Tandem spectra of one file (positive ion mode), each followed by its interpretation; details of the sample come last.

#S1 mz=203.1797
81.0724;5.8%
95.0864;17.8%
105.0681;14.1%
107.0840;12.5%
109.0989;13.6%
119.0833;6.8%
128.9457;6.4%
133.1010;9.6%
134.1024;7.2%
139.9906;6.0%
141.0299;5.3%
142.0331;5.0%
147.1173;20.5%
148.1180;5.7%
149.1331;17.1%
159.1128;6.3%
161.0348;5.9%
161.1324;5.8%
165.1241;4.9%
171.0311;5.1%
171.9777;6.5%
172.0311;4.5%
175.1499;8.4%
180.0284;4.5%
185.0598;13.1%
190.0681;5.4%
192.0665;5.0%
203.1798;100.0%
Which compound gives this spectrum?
Ion formula C15H23+; adduct and structure open. tR 10.5 min.

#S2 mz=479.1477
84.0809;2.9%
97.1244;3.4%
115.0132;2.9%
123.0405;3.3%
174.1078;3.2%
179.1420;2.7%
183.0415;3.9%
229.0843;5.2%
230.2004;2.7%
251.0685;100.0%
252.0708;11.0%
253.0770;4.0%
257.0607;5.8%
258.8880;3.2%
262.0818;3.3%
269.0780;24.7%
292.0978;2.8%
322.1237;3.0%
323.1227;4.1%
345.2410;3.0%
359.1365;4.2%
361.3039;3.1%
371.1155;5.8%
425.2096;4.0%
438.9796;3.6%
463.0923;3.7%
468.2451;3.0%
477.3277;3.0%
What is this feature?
Ion formula C28H24NaO6+; adduct and structure open. This scan alone may not settle the call. Confidence 0.96. tR 10.6 min.
Peaks:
- 269.0780 C14H14NaO4+
- 251.0685 C14H12NaO3+
- 229.0843 C12H14NaO3+

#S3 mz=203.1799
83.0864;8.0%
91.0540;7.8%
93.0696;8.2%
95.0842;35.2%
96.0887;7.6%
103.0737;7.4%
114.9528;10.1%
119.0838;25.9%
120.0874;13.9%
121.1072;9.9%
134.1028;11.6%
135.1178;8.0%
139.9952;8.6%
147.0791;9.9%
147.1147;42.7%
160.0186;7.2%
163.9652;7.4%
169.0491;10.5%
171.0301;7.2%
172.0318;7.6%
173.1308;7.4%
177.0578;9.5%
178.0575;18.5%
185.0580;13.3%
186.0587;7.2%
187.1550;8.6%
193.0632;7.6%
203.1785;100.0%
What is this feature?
Best ion formula, uncertain: C15H23+. tR 10.4 min.

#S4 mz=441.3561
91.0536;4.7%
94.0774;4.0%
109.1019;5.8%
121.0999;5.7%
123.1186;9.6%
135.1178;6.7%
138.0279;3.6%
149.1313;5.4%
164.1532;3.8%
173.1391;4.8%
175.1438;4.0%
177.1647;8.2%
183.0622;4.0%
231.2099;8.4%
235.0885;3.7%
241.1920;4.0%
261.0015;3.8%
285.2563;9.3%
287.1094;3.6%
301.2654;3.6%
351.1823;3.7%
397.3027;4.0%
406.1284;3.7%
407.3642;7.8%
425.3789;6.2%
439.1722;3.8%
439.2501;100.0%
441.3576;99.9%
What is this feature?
Best ion formula, uncertain: C24H50NaO5+. Another ion of the same compound would help confirm this. tR 10.6 min.

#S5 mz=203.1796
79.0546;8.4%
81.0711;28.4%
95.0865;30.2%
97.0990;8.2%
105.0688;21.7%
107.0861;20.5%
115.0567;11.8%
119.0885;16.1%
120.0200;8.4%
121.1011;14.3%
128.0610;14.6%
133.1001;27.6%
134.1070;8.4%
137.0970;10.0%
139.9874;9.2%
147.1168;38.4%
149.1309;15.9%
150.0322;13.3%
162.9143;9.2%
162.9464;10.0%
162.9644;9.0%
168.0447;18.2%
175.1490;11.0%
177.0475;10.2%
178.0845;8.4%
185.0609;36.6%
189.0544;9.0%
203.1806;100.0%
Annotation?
Ion formula C15H23+; adduct and structure open. tR 10.5 min.

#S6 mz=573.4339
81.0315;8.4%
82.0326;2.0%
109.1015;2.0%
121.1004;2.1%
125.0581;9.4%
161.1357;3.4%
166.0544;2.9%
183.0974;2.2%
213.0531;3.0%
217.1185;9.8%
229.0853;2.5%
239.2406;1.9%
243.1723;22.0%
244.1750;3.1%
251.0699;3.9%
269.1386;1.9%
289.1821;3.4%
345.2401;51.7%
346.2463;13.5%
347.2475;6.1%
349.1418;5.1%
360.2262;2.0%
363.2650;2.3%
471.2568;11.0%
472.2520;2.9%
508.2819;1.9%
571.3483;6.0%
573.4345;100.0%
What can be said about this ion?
Best ion formula, uncertain: C30H62NaO8+. Another ion of the same compound would help confirm this. tR 10.5 min.

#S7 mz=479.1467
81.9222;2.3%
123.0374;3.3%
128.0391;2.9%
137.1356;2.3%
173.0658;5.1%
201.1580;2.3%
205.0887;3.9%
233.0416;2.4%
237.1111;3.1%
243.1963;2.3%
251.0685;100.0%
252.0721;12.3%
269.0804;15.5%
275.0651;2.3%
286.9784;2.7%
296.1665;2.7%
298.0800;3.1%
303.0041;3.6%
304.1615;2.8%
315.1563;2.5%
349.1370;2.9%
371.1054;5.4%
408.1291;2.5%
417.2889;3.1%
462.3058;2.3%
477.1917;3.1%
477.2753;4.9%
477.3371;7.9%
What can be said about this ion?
Ion formula C28H24NaO6+; adduct and structure open. This scan alone may not settle the call. Confidence 0.97. tR 10.5 min.
Peaks:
- 269.0804 C16H13O4+
- 251.0685 C14H12NaO3+

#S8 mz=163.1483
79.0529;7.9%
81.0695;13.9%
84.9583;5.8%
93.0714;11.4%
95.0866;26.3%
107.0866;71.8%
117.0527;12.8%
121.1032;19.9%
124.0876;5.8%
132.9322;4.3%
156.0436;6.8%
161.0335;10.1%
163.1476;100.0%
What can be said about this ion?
Ion formula C12H19+; adduct and structure open. This scan alone may not settle the call. tR 10.4 min.

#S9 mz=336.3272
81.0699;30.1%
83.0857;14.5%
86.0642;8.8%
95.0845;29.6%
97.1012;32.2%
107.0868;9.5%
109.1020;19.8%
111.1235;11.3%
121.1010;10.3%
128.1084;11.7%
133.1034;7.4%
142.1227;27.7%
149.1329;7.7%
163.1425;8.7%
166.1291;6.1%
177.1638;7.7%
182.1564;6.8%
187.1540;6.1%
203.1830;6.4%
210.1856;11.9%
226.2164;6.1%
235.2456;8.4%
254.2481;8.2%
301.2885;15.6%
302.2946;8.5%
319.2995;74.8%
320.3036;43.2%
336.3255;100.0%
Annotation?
Tentatively the lipid FA 22:2 amide (C22H41NO, [M+H]+). Confidence 0.75. tR 10.6 min.
Peaks:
- 336.3255 C22H42NO+ precursor
- 319.2995 C22H39O+ (loss of NH3)
- 301.2885 C22H37+ (loss of H2O + NH3)
- 254.2481 C16H32NO+ (loss of C6H10)
- 226.2164 C14H28NO+
- 210.1856 C13H24NO+
- 177.1638 C13H21+
- 149.1329 C11H17+
- 142.1227 C8H16NO+
- 121.1010 C9H13+
- 109.1020 C8H13+
- 97.1012 C7H13+
- 83.0857 C6H11+
- 81.0699 C6H9+

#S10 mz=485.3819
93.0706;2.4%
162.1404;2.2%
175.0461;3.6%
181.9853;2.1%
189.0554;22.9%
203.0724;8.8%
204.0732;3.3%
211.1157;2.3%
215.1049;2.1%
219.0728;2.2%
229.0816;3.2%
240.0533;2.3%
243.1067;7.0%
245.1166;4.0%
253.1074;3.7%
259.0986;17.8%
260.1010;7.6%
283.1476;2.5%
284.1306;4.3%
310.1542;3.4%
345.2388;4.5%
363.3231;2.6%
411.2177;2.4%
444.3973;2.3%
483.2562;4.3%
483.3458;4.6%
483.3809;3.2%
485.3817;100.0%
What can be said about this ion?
Best ion formula, uncertain: C26H54NaO6+. Another ion of the same compound would help confirm this. tR 10.5 min.

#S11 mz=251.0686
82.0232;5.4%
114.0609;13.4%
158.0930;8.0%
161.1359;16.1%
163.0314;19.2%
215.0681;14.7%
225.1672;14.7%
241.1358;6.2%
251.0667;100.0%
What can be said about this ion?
Best ion formula, uncertain: C14H12NaO3+. Another ion of the same compound would help confirm this. tR 10.5 min.

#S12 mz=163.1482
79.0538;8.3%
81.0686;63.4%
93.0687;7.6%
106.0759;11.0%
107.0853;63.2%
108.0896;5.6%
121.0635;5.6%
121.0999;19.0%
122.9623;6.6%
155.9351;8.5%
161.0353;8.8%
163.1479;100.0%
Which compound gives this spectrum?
Ion formula C12H19+; adduct and structure open. This scan alone may not settle the call. tR 10.5 min.

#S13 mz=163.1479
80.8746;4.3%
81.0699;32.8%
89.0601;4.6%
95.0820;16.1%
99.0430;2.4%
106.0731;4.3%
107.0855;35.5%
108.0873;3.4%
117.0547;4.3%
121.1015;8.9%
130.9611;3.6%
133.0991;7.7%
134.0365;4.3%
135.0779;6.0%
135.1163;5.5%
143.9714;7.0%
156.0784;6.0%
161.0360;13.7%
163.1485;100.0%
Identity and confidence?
Ion formula C12H19+; adduct and structure open. This scan alone may not settle the call. Confidence 0.98. tR 10.4 min.
Peaks:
- 163.1485 C12H19+ precursor
- 135.1163 C10H15+ (loss of C2H4)
- 121.1015 C9H13+ (loss of C3H6)
- 107.0855 C8H11+ (loss of C4H8)
- 81.0699 C6H9+ (loss of C6H10)

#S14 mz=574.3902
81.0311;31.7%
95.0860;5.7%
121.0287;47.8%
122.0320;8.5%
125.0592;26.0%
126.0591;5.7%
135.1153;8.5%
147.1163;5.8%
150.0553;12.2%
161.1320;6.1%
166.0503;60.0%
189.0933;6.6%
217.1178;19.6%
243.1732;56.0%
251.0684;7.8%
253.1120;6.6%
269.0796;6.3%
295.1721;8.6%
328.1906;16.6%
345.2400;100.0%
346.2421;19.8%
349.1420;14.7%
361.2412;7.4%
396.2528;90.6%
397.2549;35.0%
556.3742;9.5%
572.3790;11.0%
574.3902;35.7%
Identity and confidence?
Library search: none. No formula scored well. Fragments with one fitting formula: 161.1320 C12H17+, 147.1163 C11H15+, 95.0860 C7H11+. tR 10.5 min.

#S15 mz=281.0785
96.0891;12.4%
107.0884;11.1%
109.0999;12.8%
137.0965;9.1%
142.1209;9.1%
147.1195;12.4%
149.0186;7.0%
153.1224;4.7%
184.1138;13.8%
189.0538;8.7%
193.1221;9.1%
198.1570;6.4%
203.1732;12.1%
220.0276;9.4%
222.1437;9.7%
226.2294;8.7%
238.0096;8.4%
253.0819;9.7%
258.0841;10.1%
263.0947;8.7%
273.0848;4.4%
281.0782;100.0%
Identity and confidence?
Best ion formula, uncertain: C15H14NaO4+. This scan alone may not settle the call. tR 10.5 min.

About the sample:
Species: Citrus sinensis
Instrument: maXis 4G
Preparation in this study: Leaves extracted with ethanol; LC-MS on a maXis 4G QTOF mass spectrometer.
Sample metadata: extract: ethanol; material: leaf; method: maXis 4G LC-MS
Data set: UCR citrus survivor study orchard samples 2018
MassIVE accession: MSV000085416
